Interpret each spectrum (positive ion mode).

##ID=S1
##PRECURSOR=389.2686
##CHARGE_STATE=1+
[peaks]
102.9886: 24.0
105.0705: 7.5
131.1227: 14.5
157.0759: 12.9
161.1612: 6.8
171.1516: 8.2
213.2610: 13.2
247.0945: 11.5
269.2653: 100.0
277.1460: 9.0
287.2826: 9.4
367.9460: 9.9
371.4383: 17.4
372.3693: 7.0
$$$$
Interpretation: Tentative composition C24H37O4+. This scan alone may not settle the call. Some main peaks are unassigned, so the spectrum may be mixed. RT = 17.3 min

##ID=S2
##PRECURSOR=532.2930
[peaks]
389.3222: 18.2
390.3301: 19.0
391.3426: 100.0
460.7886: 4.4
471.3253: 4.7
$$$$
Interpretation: Ranked ion formulas (unconfirmed): C26H48NO6P2+ (score 0.24, explains 78%). RT = 17.3 min

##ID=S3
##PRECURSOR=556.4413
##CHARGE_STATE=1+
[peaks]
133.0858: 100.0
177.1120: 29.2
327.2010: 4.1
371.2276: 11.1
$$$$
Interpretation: [M+NH4]+ of C28H58O9; a weak lead is Octaethylene glycol monododecyl ether, CCCCCCCCCCCCOCCOCCOCCOCCOCCOCCOCCOCCO or something close to it. Likely class: Organooxygen compounds. Estimated probability 0.68. RT = 17.4 min.
Ranked candidates for C28H58O9 [M+NH4]+: Octaethylene glycol monododecyl ether, CCCCCCCCCCCCOCCOCCOCCOCCOCCOCCOCCOCCO (0.68); none of these (0.32)
Assigned peaks: 371.2276: C16H35O9+; 327.2010: C14H31O8+; 177.1120: C8H17O4+; 133.0858: C6H13O3+

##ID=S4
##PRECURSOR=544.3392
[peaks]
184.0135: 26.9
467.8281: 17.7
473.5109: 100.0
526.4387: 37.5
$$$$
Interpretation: Ion formula C28H51NO7P+; adduct and structure open. This scan alone may not settle the call. Some main peaks are unassigned, so the spectrum may be mixed. RT = 17.5 min

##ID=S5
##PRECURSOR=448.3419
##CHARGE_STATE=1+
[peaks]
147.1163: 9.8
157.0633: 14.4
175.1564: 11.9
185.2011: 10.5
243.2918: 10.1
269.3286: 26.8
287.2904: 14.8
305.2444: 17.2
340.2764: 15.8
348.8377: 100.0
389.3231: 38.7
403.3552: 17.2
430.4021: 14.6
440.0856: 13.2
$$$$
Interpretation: Tentative composition C27H46NO4+. This scan alone may not settle the call. Some main peaks are unassigned, so the spectrum may be mixed. RT = 17.7 min

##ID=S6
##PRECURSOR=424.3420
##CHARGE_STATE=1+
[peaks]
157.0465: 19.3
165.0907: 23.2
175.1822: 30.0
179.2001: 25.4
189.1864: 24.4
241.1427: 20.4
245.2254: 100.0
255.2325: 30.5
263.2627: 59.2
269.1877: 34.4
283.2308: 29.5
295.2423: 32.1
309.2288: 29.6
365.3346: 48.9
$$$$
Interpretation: Tentative composition C25H46NO4+. RT = 17.8 min

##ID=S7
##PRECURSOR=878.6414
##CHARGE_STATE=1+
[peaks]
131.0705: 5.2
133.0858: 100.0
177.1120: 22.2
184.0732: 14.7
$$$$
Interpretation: Tentative composition C43H92NO16+. Estimated probability 0.61. RT = 18.0 min.
Ranked candidates for C43H88O16 [M+NH4]+: CCCCCCCCCCCCCOCCOCCOCCOCCOCCOCCOCCOCCOCCOCCOCCOCCOCCOCCOCCO (0.32); none of these (0.68)
Assigned peaks: 184.0732: C9H12O4+•; 177.1120: C8H17O4+; 133.0858: C6H13O3+; 131.0705: C6H11O3+

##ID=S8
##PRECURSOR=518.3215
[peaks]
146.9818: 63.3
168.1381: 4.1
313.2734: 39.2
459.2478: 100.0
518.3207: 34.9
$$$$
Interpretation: A weak lead: LPC 16:0, C24H50NO7P, [M+Na]+. Estimated probability 0.64. RT = 18.1 min.
Assigned peaks: 518.3207: precursor; 459.2478: C21H41NaO7P+ loss of C3H9N; 313.2734: C19H37O3+; 168.1381: C10H18NO+; 146.9818: C2H5NaO4P+

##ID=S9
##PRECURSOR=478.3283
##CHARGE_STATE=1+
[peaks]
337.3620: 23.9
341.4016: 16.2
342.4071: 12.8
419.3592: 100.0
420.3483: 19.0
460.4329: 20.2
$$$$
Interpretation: Tentative composition C24H49NO6P+. RT = 18.2 min

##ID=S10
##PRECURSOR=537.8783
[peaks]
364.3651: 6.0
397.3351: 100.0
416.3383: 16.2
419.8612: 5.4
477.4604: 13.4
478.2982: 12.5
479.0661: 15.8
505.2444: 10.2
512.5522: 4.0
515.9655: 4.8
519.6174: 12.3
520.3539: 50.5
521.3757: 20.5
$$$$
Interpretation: Reads as inorganic or metal-containing ion. This scan alone may not settle the call. Estimated probability 0.78. RT = 18.5 min

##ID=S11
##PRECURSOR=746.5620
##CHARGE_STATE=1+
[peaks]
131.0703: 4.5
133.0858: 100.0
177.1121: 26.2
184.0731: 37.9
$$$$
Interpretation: Ranked ion formulas (unconfirmed): C41H82NO6P2+ (score 0.16, explains 100%). RT = 18.5 min

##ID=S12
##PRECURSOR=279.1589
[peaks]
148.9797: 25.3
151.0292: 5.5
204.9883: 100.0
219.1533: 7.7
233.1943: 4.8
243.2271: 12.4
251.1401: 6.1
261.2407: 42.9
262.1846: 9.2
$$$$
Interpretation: Tentative composition C16H23O4+. This scan alone may not settle the call. Some main peaks are unassigned, so the spectrum may be mixed. RT = 18.6 min

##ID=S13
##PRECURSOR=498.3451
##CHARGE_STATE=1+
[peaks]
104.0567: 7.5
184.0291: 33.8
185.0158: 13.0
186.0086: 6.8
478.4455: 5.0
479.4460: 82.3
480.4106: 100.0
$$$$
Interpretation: Tentative composition C24H51NO7P+. The selected precursor is its M+2 isotope peak. RT = 19.0 min

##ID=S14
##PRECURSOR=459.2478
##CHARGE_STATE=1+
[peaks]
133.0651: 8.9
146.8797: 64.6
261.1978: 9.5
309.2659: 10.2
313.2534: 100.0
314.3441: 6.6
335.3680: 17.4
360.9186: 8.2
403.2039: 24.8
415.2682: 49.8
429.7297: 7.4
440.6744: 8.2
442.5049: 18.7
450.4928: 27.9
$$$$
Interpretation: Tentative composition C21H41NaO7P+. This scan alone may not settle the call. RT = 19.0 min

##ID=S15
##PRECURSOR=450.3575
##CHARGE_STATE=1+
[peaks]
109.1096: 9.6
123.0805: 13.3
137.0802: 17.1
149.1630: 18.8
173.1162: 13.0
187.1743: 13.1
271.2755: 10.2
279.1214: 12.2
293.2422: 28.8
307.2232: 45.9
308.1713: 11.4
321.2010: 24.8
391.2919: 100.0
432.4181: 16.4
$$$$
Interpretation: Tentative composition C27H48NO4+. Some main peaks are unassigned, so the spectrum may be mixed. RT = 19.0 min

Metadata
Organism or sample type: Papio anubis
Instrument: LTQ Orbitrap Velos (Thermo Scientific)
Sample metadata: material: fetal cardiac tissue
Title: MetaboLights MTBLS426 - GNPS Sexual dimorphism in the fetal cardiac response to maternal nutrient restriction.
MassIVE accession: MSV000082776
